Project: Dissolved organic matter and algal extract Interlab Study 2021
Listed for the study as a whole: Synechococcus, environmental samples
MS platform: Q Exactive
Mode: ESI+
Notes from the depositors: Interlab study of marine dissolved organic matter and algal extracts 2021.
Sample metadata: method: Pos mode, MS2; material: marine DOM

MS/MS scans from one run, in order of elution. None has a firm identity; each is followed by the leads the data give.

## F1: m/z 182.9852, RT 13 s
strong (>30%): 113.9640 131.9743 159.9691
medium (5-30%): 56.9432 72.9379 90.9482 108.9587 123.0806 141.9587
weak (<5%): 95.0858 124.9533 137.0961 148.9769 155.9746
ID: Reads as inorganic or metal-containing ion.

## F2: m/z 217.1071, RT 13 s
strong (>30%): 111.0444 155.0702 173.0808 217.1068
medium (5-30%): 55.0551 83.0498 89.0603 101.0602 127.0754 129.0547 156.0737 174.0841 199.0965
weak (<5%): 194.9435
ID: Tentatively Lactone G (AA-DEG), O=C1CCCCC(=O)OCCOCCO1 or a related isomer (C10H16O5, [M+H]+).
Peaks:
m/z 217.1068 C10H17O5+ (precursor)
m/z 199.0965 C10H15O4+
m/z 173.0808 C8H13O4+
m/z 155.0702 C8H11O3+
m/z 129.0547 C6H9O3+
m/z 127.0754 C7H11O2+
m/z 111.0444 C6H7O2+
m/z 101.0602 C5H9O2+
m/z 89.0603 C4H9O2+
m/z 83.0498 C5H7O+
m/z 55.0551 C4H7+
Ranked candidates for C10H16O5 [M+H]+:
Lactone G (AA-DEG), O=C1CCCCC(=O)OCCOCCO1, p=0.36
none of these, p=0.64

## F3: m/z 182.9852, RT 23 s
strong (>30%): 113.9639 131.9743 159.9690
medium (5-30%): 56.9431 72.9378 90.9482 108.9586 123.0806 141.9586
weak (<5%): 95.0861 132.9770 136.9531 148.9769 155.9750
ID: Reads as inorganic or metal-containing ion.

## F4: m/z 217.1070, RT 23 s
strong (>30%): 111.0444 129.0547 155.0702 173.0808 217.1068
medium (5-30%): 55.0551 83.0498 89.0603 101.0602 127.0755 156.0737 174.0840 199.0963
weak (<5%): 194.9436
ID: Tentatively Lactone G (AA-DEG), O=C1CCCCC(=O)OCCOCCO1 or a related isomer (C10H16O5, [M+H]+).
Peaks:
m/z 217.1068 C10H17O5+ (precursor)
m/z 199.0963 C10H15O4+
m/z 173.0808 C8H13O4+
m/z 155.0702 C8H11O3+
m/z 129.0547 C6H9O3+
m/z 127.0755 C7H11O2+
m/z 111.0444 C6H7O2+
m/z 101.0602 C5H9O2+
m/z 89.0603 C4H9O2+
m/z 83.0498 C5H7O+
m/z 55.0551 C4H7+
Ranked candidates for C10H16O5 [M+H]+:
Lactone G (AA-DEG), O=C1CCCCC(=O)OCCOCCO1, p=0.36
none of these, p=0.64

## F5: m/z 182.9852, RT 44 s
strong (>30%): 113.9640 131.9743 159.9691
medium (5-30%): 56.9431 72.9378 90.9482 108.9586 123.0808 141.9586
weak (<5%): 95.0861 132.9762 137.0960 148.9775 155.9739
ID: Reads as inorganic or metal-containing ion.

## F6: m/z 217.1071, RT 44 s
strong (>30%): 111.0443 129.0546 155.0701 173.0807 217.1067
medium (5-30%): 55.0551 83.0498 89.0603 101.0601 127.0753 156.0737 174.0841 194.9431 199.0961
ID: Tentatively Lactone G (AA-DEG), O=C1CCCCC(=O)OCCOCCO1 or a related isomer (C10H16O5, [M+H]+).
Peaks:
m/z 217.1067 C10H17O5+ (precursor)
m/z 199.0961 C10H15O4+
m/z 173.0807 C8H13O4+
m/z 155.0701 C8H11O3+
m/z 129.0546 C6H9O3+
m/z 127.0753 C7H11O2+
m/z 111.0443 C6H7O2+
m/z 101.0601 C5H9O2+
m/z 89.0603 C4H9O2+
m/z 83.0498 C5H7O+
m/z 55.0551 C4H7+
Ranked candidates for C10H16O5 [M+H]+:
Lactone G (AA-DEG), O=C1CCCCC(=O)OCCOCCO1, p=0.36
none of these, p=0.64

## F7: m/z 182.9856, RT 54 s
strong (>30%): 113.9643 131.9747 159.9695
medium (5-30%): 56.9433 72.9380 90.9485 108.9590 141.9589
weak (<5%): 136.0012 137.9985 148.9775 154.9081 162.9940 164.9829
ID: Reads as inorganic or metal-containing ion.

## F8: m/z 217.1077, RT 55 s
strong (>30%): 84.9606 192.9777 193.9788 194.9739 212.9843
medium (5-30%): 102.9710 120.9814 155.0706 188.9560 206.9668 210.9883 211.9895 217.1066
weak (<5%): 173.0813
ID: Composition C10H17O5+; not identified further. This scan alone may not settle the call. Some main peaks are unassigned, so the spectrum may be mixed.

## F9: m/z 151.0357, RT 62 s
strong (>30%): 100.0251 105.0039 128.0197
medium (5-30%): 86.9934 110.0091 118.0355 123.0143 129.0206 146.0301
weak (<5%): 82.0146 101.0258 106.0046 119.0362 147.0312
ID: Probably not a sample metabolite as such: magnesium adduct ion, MgC5H7N2O2+.

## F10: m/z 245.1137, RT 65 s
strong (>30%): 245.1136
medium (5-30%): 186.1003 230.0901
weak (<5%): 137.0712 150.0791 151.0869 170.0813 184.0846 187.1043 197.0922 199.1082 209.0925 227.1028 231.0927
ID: Likely Palythine, COC1=C(NCC(=O)O)CC(O)(CO)CC1=N (C10H16N2O5, [M+H]+).
Peaks:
m/z 245.1136 C10H17N2O5+ (precursor)
m/z 230.0901 C9H14N2O5+•
m/z 227.1028 C10H15N2O4+
m/z 209.0925 C10H13N2O3+
m/z 199.1082 C9H15N2O3+
m/z 197.0922 C9H13N2O3+
m/z 170.0813 C8H12NO3+ from *C1=C(OC)C(=N)CC(O)(CO)C1
m/z 151.0869 C8H11N2O+
m/z 137.0712 C7H9N2O+
Ranked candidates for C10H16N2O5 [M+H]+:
Palythine, COC1=C(NCC(=O)O)CC(O)(CO)CC1=N, p=0.79
none of these, p=0.21

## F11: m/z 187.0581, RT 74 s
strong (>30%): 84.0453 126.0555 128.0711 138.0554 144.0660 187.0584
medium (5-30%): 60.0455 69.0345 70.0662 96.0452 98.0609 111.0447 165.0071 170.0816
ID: By mass alone: 96.0452 C5H6NO+, 84.0453 C4H6NO+. Commonly read as 84.0453 (glutamate or glutamine fragment), though other structures fit.

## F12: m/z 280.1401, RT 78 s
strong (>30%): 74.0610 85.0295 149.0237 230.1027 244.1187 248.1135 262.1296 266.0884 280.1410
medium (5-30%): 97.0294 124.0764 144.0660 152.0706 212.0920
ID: Likely formula C11H21NO7 ([M+H]+, ion C11H22NO7+).
Peaks:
m/z 280.1410 C11H22NO7+ (precursor)
m/z 262.1296 C11H20NO6+
m/z 248.1135 C10H18NO6+
m/z 244.1187 C11H18NO5+
m/z 230.1027 C10H16NO5+
m/z 212.0920 C10H14NO4+
m/z 152.0706 C8H10NO2+
m/z 149.0237 C8H5O3+
m/z 144.0660 C6H10NO3+
m/z 124.0764 C7H10NO+
m/z 97.0294 C5H5O2+
m/z 85.0295 C4H5O2+
m/z 74.0610 C3H8NO+

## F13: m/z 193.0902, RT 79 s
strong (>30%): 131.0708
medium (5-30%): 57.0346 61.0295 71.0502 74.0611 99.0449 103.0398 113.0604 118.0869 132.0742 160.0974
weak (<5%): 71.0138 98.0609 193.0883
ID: Likely formula C8H17O3S ([M]+, ion C8H17O3S+).
Peaks:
m/z 193.0883 C8H17O3S+ (precursor)
m/z 131.0708 C6H11O3+
m/z 113.0604 C6H9O2+
m/z 103.0398 C4H7O3+
m/z 99.0449 C5H7O2+
m/z 71.0502 C4H7O+
m/z 71.0138 C3H3O2+
m/z 61.0295 C2H5O2+
m/z 57.0346 C3H5O+

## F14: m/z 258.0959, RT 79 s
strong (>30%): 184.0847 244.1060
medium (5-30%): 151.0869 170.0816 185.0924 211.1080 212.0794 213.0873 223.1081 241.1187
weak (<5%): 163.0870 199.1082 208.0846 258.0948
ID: Tentative composition C9H17NNaO6+. This ion alone may not settle the call. Some main peaks are unassigned, so the spectrum may be mixed.

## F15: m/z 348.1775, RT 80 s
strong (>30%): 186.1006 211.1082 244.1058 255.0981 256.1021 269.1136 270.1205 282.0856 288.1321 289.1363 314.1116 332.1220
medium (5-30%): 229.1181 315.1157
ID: Likely formula C14H22N2O7 ([M+NH4]+, ion C14H26N3O7+).
Peaks:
m/z 288.1321 C12H20N2O6+•
m/z 270.1205 C12H18N2O5+•
m/z 269.1136 C12H17N2O5+
m/z 255.0981 C11H15N2O5+
m/z 244.1058 C10H16N2O5+•
m/z 229.1181 C10H17N2O4+
m/z 211.1082 C10H15N2O3+

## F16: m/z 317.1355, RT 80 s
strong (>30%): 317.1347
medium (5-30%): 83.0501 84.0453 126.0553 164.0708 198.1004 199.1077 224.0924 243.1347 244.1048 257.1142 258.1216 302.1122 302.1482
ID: Likely formula C13H20N2O7 ([M+H]+, ion C13H21N2O7+).
Peaks:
m/z 317.1347 C13H21N2O7+ (precursor)
m/z 302.1122 C12H18N2O7+•
m/z 258.1216 C11H18N2O5+•
m/z 257.1142 C11H17N2O5+
m/z 243.1347 C11H19N2O4+
m/z 224.0924 C11H14NO4+
m/z 199.1077 C9H15N2O3+
m/z 198.1004 C9H14N2O3+•
m/z 164.0708 C9H10NO2+
m/z 126.0553 C6H8NO2+
m/z 84.0453 C4H6NO+
m/z 83.0501 C5H7O+

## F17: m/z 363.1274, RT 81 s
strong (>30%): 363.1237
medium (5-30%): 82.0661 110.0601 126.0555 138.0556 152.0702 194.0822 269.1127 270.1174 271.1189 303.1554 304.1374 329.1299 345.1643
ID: By mass alone: 138.0556 C7H8NO2+, 126.0555 C6H8NO2+, 82.0661 C5H8N+.

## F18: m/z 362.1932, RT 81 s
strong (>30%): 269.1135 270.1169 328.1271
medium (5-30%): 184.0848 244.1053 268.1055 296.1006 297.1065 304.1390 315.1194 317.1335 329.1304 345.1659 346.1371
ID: Probably not a sample metabolite as such: calcium adduct ion, CaC15H34N2O3S+.

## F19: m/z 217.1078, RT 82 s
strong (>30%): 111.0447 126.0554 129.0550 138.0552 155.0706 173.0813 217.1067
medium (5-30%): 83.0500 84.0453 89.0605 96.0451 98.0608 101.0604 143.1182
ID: Tentative composition C10H17O5+.
Peaks:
m/z 217.1067 C10H17O5+ (precursor)
m/z 173.0813 C8H13O4+
m/z 155.0706 C8H11O3+
m/z 129.0550 C6H9O3+
m/z 111.0447 C6H7O2+
m/z 101.0604 C5H9O2+
m/z 89.0605 C4H9O2+
m/z 83.0500 C5H7O+

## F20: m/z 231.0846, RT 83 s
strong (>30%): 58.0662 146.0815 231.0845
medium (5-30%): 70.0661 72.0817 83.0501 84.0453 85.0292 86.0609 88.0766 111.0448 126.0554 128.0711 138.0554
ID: By mass alone: 88.0766 C4H10NO+, 86.0609 C4H8NO+, 84.0453 C4H6NO+, 72.0817 C4H10N+, 70.0661 C4H8N+, 58.0662 C3H8N+. Commonly read as 84.0453 (glutamate or glutamine fragment), 70.0661 (proline immonium), though other structures fit.

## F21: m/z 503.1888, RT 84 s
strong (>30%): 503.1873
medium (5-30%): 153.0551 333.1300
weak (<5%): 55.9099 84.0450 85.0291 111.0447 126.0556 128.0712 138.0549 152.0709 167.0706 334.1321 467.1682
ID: Neutral losses: 2 H2O to 467.1682. By mass alone: 126.0556 C6H8NO2+, 111.0447 C6H7O2+, 85.0291 C4H5O2+, 84.0450 C4H6NO+. Candidate ion formulas, none certain: C21H31N2O12+ 0.31.

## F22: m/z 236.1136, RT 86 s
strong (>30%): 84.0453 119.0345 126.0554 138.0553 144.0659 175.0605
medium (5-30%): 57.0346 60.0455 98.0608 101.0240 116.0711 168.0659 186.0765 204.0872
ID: Tentatively Methyl 2-acetamido-2-deoxy-glucopyranoside, COC1OC(CO)C(O)C(O)C1NC(C)=O or a related isomer (C9H17NO6, [M+H]+).
Peaks:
m/z 204.0872 C8H14NO5+
m/z 186.0765 C8H12NO4+
m/z 175.0605 C7H11O5+
m/z 168.0659 C8H10NO3+
m/z 144.0659 C6H10NO3+
m/z 138.0553 C7H8NO2+
m/z 126.0554 C6H8NO2+
m/z 119.0345 C4H7O4+
m/z 116.0711 C5H10NO2+
m/z 101.0240 C4H5O3+
m/z 98.0608 C5H8NO+
m/z 84.0453 C4H6NO+
m/z 60.0455 C2H6NO+
m/z 57.0346 C3H5O+

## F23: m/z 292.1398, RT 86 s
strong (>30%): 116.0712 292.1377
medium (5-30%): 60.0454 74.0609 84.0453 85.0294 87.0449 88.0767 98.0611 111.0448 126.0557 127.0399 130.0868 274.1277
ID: Neutral losses: C6H10O5 to 130.0868. Candidate ion formulas, none certain: C12H22NO7+ 0.86. If right, neutral C12H21NO7, [M+H]+. Assuming C12H22NO7+: fragment formulas: 130.0868 C6H12NO2+, 127.0399 C6H7O3+, 126.0557 C6H8NO2+, 116.0712 C5H10NO2+, 111.0448 C6H7O2+, 98.0611 C5H8NO+, 88.0767 C4H10NO+, 87.0449 C4H7O2+, 85.0294 C4H5O2+, 84.0453 C4H6NO+, 74.0609 C3H8NO+, 60.0454 C2H6NO+.

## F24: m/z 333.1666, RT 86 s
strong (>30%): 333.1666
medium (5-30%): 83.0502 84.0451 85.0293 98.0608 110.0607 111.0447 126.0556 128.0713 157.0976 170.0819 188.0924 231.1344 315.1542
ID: Likely formula C14H24N2O7 ([M+H]+, ion C14H25N2O7+).
Peaks:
m/z 333.1666 C14H25N2O7+ (precursor)
m/z 231.1344 C10H19N2O4+
m/z 188.0924 C8H14NO4+
m/z 170.0819 C8H12NO3+
m/z 157.0976 C7H13N2O2+
m/z 128.0713 C6H10NO2+
m/z 126.0556 C6H8NO2+
m/z 111.0447 C6H7O2+
m/z 110.0607 C6H8NO+
m/z 98.0608 C5H8NO+
m/z 85.0293 C4H5O2+
m/z 84.0451 C4H6NO+
m/z 83.0502 C5H7O+

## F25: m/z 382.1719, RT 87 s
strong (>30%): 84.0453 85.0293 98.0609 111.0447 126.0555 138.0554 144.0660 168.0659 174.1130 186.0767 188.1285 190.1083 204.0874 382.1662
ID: Tentatively alpha-Fucp-(1->3)-GlcpNAcOMe, COC1OC(CO)C(O)C(OC2OC(C)C(O)C(O)C2O)C1NC(C)=O or a related isomer (C15H27NO10, [M+H]+).
Peaks:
m/z 204.0874 C8H14NO5+
m/z 190.1083 C8H16NO4+
m/z 188.1285 C9H18NO3+
m/z 186.0767 C8H12NO4+
m/z 174.1130 C8H16NO3+
m/z 168.0659 C8H10NO3+
m/z 144.0660 C6H10NO3+
m/z 138.0554 C7H8NO2+
m/z 126.0555 C6H8NO2+
m/z 111.0447 C6H7O2+
m/z 98.0609 C5H8NO+
m/z 85.0293 C4H5O2+
m/z 84.0453 C4H6NO+

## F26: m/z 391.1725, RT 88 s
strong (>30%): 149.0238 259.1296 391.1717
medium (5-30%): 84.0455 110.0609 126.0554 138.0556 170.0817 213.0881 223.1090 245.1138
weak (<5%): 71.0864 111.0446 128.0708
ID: Likely formula C16H26N2O9 ([M+H]+, ion C16H27N2O9+).
Peaks:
m/z 391.1717 C16H27N2O9+ (precursor)
m/z 259.1296 C11H19N2O5+
m/z 245.1138 C10H17N2O5+
m/z 223.1090 C11H15N2O3+
m/z 213.0881 C9H13N2O4+
m/z 170.0817 C8H12NO3+
m/z 149.0238 C8H5O3+
m/z 138.0556 C7H8NO2+
m/z 128.0708 C6H10NO2+
m/z 126.0554 C6H8NO2+
m/z 111.0446 C6H7O2+
m/z 110.0609 C6H8NO+
m/z 84.0455 C4H6NO+
m/z 71.0864 C5H11+

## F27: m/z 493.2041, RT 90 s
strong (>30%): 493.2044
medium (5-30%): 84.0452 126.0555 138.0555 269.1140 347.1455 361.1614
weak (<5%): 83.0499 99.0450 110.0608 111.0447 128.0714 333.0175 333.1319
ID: Likely formula C20H32N2O12 ([M+H]+, ion C20H33N2O12+).
Peaks:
m/z 493.2044 C20H33N2O12+ (precursor)
m/z 361.1614 C15H25N2O8+
m/z 347.1455 C14H23N2O8+
m/z 333.1319 C13H21N2O8+
m/z 269.1140 C12H17N2O5+
m/z 138.0555 C7H8NO2+
m/z 128.0714 C6H10NO2+
m/z 126.0555 C6H8NO2+
m/z 111.0447 C6H7O2+
m/z 110.0608 C6H8NO+
m/z 99.0450 C5H7O2+
m/z 84.0452 C4H6NO+
m/z 83.0499 C5H7O+

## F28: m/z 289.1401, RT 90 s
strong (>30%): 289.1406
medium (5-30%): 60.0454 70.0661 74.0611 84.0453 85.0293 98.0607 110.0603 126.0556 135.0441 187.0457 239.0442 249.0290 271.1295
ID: Tentative composition C12H21N2O6+.
Peaks:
m/z 289.1406 C12H21N2O6+ (precursor)
m/z 271.1295 C12H19N2O5+
m/z 135.0441 C8H7O2+
m/z 126.0556 C6H8NO2+
m/z 110.0603 C6H8NO+
m/z 98.0607 C5H8NO+
m/z 85.0293 C4H5O2+
m/z 84.0453 C4H6NO+
m/z 74.0611 C3H8NO+
m/z 70.0661 C4H8N+
m/z 60.0454 C2H6NO+

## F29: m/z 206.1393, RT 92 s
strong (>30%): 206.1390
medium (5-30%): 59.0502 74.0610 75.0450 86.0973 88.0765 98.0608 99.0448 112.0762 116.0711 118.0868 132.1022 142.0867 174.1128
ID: Composition C9H20NO4+; not identified further. This scan alone may not settle the call.
Peaks:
m/z 206.1390 C9H20NO4+ (precursor)
m/z 174.1128 C8H16NO3+
m/z 142.0867 C7H12NO2+
m/z 132.1022 C6H14NO2+
m/z 118.0868 C5H12NO2+
m/z 116.0711 C5H10NO2+
m/z 112.0762 C6H10NO+
m/z 99.0448 C5H7O2+
m/z 98.0608 C5H8NO+
m/z 88.0765 C4H10NO+
m/z 86.0973 C5H12N+
m/z 75.0450 C3H7O2+
m/z 74.0610 C3H8NO+
m/z 59.0502 C3H7O+
